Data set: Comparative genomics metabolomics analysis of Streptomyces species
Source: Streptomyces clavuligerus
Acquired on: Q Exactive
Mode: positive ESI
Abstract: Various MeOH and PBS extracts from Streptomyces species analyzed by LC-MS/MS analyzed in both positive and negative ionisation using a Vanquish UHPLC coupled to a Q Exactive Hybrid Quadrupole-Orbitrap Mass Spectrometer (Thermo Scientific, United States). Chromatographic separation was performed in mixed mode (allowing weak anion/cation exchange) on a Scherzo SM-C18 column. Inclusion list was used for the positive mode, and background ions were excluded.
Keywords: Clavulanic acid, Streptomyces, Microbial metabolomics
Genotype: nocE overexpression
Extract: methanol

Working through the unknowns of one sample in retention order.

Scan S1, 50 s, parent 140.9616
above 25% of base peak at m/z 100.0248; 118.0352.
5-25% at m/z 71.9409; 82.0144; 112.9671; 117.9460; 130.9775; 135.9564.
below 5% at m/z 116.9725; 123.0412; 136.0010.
Reads as inorganic or metal-containing ion.

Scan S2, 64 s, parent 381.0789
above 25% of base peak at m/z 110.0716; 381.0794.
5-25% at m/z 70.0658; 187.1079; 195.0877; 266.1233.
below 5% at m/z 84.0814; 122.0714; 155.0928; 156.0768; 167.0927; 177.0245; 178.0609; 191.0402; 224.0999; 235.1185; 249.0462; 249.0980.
Low-mass fragments fit 167.0927 C7H11N4O+, 156.0768 C6H10N3O2+, 155.0928 C6H11N4O+, 122.0714 C6H8N3+, 110.0716 C5H8N3+, 84.0814 C5H10N+, 70.0658 C4H8N+. No confident formula. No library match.

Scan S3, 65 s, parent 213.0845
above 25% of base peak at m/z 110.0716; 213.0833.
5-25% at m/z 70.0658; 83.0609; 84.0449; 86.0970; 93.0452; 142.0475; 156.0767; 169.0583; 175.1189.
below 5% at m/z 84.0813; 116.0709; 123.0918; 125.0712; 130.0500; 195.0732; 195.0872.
Best ion formula, uncertain: C7H14N2NaO4+. This ion alone may not settle the call.

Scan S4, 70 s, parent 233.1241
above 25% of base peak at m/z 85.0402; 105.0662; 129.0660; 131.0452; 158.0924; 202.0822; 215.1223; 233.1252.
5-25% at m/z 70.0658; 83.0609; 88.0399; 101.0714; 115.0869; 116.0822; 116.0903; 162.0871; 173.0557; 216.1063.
Best ion formula, uncertain: C8H17N4O4+.
Assigned peaks: 233.1252: C8H17N4O4+ (precursor); 202.0822: C7H12N3O4+ loss of CH5N; 173.0557: C6H9N2O4+ loss of C2H8N2; 162.0871: C5H12N3O3+ loss of C3H5NO; 158.0924: C6H12N3O2+ loss of C2H5NO2; 131.0452: C4H7N2O3+; 129.0660: C5H9N2O2+; 116.0822: C4H10N3O+; 115.0869: C5H11N2O+; 105.0662: C3H9N2O2+; 101.0714: C4H9N2O+; 88.0399: C3H6NO2+; 85.0402: C3H5N2O+; 83.0609: C4H7N2+; 70.0658: C4H8N+

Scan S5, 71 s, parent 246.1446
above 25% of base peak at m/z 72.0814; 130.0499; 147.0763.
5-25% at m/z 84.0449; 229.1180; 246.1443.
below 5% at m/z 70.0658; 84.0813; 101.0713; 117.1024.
Tentatively H-Val-Gln-OH, CC(C)C(N)C(=O)NC(CCC(N)=O)C(=O)O or a related isomer (C10H19N3O4, [M+H]+).
Assigned peaks: 246.1443: C10H20N3O4+ (precursor); 229.1180: C10H17N2O4+ loss of NH3; 147.0763: C5H11N2O3+ loss of C5H9NO; 130.0499: C5H8NO3+; 101.0713: C4H9N2O+; 84.0449: C4H6NO+; 72.0814: C4H10N+; 70.0658: C4H8N+
Structure candidates for C10H19N3O4 [M+H]+, most likely first: H-Val-Gln-OH, CC(C)C(N)C(=O)NC(CCC(N)=O)C(=O)O 0.65; not listed 0.35

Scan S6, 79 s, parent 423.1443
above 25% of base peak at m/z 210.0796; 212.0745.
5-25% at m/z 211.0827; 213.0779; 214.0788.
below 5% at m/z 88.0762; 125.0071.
Possibly a dimer of the ion at 212.0745. No confident formula. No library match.

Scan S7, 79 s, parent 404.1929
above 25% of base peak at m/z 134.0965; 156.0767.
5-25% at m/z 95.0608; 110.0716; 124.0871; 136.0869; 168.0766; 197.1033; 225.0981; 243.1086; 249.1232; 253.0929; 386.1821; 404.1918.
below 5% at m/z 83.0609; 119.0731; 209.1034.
Tentatively CNC(Cc1ccccc1)C(=O)NC(CNC(Cc1c[nH]cn1)C(=O)O)C(=O)O or a related isomer (C19H25N5O5, [M+H]+). Likely class: Carboxylic acids and derivatives.
Assigned peaks: 404.1918: C19H26N5O5+ (precursor); 386.1821: C19H24N5O4+ loss of H2O; 253.0929: C10H13N4O4+; 249.1232: C13H17N2O3+; 243.1086: C9H15N4O4+; 225.0981: C9H13N4O3+; 209.1034: C9H13N4O2+; 197.1033: C8H13N4O2+; 168.0766: C7H10N3O2+; 156.0767: C6H10N3O2+; 136.0869: C7H10N3+; 134.0965: C9H12N+; 124.0871: C6H10N3+; 110.0716: C5H8N3+; 95.0608: C5H7N2+; 83.0609: C4H7N2+
Structure candidates for C19H25N5O5 [M+H]+, most likely first: CNC(Cc1ccccc1)C(=O)NC(CNC(Cc1c[nH]cn1)C(=O)O)C(=O)O 0.68; not listed 0.32

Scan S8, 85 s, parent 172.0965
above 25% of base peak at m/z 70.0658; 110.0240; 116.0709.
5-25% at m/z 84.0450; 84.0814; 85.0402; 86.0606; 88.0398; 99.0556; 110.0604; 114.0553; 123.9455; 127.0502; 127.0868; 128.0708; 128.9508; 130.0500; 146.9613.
C8H14NO3+; most likely C8H13NO3 as [M+H]+. No structure assigned.
Assigned peaks: 130.0500: C5H8NO3+ loss of C3H6; 128.0708: C6H10NO2+ loss of C2H4O; 116.0709: C5H10NO2+ loss of C3H4O; 114.0553: C5H8NO2+ loss of C3H6O; 110.0604: C6H8NO+ loss of C2H6O2; 110.0240: C5H4NO2+ loss of C3H10O; 88.0398: C3H6NO2+ loss of C5H8O; 86.0606: C4H8NO+ loss of C4H6O2; 84.0814: C5H10N+ loss of C3H4O3; 84.0450: C4H6NO+ loss of C4H8O2; 70.0658: C4H8N+

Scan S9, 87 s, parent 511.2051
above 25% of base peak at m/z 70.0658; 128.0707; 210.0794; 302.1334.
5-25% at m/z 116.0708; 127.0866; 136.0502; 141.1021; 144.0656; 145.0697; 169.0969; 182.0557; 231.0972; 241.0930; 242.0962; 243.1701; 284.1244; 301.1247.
Low-mass fragments fit 144.0656 C6H10NO3+, 141.1021 C7H13N2O+, 128.0707 C6H10NO2+, 127.0866 C6H11N2O+, 116.0708 C5H10NO2+, 70.0658 C4H8N+. No confident formula. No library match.

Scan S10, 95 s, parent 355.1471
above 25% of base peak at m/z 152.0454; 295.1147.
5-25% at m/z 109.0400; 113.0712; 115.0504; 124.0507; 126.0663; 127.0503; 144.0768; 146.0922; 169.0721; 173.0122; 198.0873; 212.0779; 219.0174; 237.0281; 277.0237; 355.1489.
Low-mass fragments fit 169.0721 C6H9N4O2+, 152.0454 C6H6N3O2+, 144.0768 C5H10N3O2+, 127.0503 C5H7N2O2+, 126.0663 C5H8N3O+, 124.0507 C5H6N3O+, 115.0504 C4H7N2O2+, 113.0712 C5H9N2O+, 109.0400 C5H5N2O+. No confident formula. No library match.

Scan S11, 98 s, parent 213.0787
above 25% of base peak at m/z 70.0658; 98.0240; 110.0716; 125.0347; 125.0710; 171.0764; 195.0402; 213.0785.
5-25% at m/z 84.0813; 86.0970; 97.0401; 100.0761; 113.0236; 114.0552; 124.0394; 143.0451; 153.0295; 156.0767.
Low-mass fragments fit 125.0710 C6H9N2O+, 100.0761 C5H10NO+, 97.0401 C4H5N2O+, 86.0970 C5H12N+, 84.0813 C5H10N+, 70.0658 C4H8N+. No confident formula. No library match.

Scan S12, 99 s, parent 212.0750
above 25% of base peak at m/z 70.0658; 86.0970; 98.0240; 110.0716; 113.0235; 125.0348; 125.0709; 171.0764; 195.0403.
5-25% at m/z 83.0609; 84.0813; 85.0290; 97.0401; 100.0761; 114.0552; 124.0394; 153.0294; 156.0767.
Low-mass fragments fit 124.0394 C6H6NO2+, 114.0552 C5H8NO2+, 100.0761 C5H10NO+, 98.0240 C4H4NO2+, 86.0970 C5H12N+, 85.0290 C4H5O2+, 84.0813 C5H10N+, 70.0658 C4H8N+. No confident formula. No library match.

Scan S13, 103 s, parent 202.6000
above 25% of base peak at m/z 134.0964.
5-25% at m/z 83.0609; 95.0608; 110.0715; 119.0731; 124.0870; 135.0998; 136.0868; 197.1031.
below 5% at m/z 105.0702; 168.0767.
No confident formula. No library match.

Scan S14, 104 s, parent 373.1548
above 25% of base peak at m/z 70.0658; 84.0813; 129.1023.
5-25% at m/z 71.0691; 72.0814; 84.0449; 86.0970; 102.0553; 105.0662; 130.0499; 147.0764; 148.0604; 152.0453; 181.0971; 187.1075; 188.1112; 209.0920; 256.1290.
Low-mass fragments fit 152.0453 C6H6N3O2+, 147.0764 C5H11N2O3+, 130.0499 C5H8NO3+, 129.1023 C6H13N2O+, 105.0662 C3H9N2O2+, 102.0553 C4H8NO2+, 86.0970 C5H12N+, 84.0813 C5H10N+, 84.0449 C4H6NO+, 72.0814 C4H10N+, 70.0658 C4H8N+. Ranked ion formulas (unconfirmed): C23H21N2O3+ (score 0.24, explains 69%). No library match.

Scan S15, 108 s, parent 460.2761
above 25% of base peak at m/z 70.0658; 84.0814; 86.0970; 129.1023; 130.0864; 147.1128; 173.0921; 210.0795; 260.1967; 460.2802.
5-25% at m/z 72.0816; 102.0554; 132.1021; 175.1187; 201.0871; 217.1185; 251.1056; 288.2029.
C20H38N5O7+; most likely C20H37N5O7 as [M+H]+. No structure assigned.
Assigned peaks: 460.2802: C20H38N5O7+ (precursor); 288.2029: C12H26N5O3+; 260.1967: C12H26N3O3+; 251.1056: C15H13N3O+•; 217.1185: C9H17N2O4+; 210.0795: C13H10N2O+•; 201.0871: C8H13N2O4+; 175.1187: C6H15N4O2+; 173.0921: C7H13N2O3+; 147.1128: C6H15N2O2+; 132.1021: C6H14NO2+; 130.0864: C6H12NO2+; 129.1023: C6H13N2O+; 102.0554: C4H8NO2+; 86.0970: C5H12N+; 84.0814: C5H10N+; 72.0816: C4H10N+; 70.0658: C4H8N+
